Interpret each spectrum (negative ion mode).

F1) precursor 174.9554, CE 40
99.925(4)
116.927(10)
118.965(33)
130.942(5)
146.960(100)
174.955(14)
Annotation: Likely calcium adduct ion: CaC3H3O6-. RT = 3.6 min

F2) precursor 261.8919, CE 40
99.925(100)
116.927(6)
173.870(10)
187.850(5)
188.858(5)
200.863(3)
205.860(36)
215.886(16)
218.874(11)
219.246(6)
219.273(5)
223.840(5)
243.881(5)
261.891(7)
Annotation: Likely inorganic or metal-containing ion. The spectrum may be mixed. RT = 3.6 min

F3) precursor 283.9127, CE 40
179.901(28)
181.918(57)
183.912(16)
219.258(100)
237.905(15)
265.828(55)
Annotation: Likely inorganic or metal-containing ion. RT = 3.6 min

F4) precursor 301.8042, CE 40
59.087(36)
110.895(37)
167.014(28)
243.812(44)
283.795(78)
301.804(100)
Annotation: Likely inorganic or metal-containing ion. The spectrum may be mixed. RT = 3.6 min

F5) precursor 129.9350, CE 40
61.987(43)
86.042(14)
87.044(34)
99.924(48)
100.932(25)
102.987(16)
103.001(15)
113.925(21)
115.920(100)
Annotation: Likely inorganic or metal-containing ion. The spectrum may be mixed. RT = 3.6 min

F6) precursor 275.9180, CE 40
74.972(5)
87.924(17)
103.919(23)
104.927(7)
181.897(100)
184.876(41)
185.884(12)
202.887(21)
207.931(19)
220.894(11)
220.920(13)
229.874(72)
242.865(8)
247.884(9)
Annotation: Likely inorganic or metal-containing ion. The spectrum may be mixed. RT = 3.7 min

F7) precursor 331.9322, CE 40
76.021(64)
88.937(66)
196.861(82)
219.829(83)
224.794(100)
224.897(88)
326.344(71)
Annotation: Likely inorganic or metal-containing ion. RT = 3.7 min

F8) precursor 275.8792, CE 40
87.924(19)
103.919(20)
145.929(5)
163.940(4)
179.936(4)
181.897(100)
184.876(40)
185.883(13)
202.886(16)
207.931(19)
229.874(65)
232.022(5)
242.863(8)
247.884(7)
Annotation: Likely inorganic or metal-containing ion. The spectrum may be mixed. RT = 3.7 min

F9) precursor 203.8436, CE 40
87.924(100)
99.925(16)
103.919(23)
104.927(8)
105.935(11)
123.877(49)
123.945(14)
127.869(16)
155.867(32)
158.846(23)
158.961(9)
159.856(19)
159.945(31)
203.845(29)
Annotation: Likely inorganic or metal-containing ion. The spectrum may be mixed. RT = 3.7 min

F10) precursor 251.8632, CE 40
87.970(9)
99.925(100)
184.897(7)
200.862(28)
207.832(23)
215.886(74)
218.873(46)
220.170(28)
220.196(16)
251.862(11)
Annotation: Likely inorganic or metal-containing ion. The spectrum may be mixed. RT = 3.7 min

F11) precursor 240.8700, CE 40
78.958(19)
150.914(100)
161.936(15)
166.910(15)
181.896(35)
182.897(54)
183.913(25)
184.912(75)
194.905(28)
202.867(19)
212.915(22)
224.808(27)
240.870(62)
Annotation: Likely inorganic or metal-containing ion. The spectrum may be mixed. RT = 3.7 min

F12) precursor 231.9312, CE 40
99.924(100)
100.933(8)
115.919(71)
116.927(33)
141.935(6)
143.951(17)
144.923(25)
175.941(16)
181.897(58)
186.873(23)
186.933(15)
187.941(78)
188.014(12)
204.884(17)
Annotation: Likely inorganic or metal-containing ion. RT = 3.7 min

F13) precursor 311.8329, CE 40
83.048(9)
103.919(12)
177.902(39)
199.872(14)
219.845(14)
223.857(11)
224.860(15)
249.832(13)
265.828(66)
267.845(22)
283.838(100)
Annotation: Likely inorganic or metal-containing ion. RT = 3.7 min

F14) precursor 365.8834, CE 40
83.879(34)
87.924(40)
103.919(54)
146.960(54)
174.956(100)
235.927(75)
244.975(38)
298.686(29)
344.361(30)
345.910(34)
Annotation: Likely inorganic or metal-containing ion. RT = 3.7 min

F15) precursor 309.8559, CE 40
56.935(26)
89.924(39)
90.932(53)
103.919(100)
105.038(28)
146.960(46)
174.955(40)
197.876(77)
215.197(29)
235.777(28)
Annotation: Likely inorganic or metal-containing ion. RT = 3.7 min

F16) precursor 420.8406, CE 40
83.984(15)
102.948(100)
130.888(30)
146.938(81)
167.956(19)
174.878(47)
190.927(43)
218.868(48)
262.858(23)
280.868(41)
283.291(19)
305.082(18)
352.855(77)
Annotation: Likely inorganic or metal-containing ion. RT = 3.8 min

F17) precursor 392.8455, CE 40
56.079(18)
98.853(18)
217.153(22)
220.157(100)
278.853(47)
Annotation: Likely inorganic or metal-containing ion. A better scan would help confirm this. RT = 3.8 min

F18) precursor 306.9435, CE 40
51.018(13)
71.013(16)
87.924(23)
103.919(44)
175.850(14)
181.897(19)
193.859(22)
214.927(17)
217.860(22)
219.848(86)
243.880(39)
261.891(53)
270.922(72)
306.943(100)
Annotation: Likely inorganic or metal-containing ion. RT = 3.8 min

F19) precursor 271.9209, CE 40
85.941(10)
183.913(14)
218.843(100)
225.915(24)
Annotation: Likely inorganic or metal-containing ion. RT = 3.8 min

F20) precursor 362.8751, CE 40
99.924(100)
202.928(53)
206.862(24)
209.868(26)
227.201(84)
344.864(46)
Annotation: Likely inorganic or metal-containing ion. RT = 3.8 min

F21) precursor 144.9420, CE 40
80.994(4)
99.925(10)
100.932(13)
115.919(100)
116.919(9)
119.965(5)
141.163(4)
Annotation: Likely inorganic or metal-containing ion. The spectrum may be mixed. RT = 3.8 min

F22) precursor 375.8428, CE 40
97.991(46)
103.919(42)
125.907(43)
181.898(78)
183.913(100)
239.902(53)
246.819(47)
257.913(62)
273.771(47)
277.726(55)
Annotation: Likely inorganic or metal-containing ion. RT = 3.8 min

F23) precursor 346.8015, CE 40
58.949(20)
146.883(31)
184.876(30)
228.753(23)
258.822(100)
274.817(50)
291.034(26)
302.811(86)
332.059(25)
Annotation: Likely inorganic or metal-containing ion. RT = 3.8 min

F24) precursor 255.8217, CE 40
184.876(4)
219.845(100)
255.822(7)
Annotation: Likely inorganic or metal-containing ion. RT = 3.8 min

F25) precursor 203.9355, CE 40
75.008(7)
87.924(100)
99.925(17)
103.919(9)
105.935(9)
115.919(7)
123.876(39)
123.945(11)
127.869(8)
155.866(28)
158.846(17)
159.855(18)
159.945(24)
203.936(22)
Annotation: Likely inorganic or metal-containing ion. The spectrum may be mixed. RT = 3.8 min

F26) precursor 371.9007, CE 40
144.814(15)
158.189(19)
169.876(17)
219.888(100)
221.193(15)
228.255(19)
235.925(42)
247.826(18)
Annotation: Likely inorganic or metal-containing ion. RT = 3.8 min

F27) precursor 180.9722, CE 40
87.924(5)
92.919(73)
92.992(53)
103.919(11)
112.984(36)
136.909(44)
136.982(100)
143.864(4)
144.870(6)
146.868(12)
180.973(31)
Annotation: Likely inorganic or metal-containing ion. RT = 3.8 min

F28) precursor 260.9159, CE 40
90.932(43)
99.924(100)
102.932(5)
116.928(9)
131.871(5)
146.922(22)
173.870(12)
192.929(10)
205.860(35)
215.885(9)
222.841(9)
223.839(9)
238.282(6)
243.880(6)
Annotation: Likely inorganic or metal-containing ion. RT = 3.8 min

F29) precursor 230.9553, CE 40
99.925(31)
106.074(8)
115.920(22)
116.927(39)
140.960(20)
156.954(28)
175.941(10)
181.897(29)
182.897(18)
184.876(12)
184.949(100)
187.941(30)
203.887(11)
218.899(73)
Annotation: Likely inorganic or metal-containing ion. The spectrum may be mixed. RT = 3.8 min

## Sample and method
Sample origin: Edwardsiella tarda
Mass spectrometer: Agilent 6470A
Medium: M9 minimal medium
Treatment: exogenous L-arginine
Material: Bacterial cells
Strain: ATCC 15947
Time: 5 h
Sample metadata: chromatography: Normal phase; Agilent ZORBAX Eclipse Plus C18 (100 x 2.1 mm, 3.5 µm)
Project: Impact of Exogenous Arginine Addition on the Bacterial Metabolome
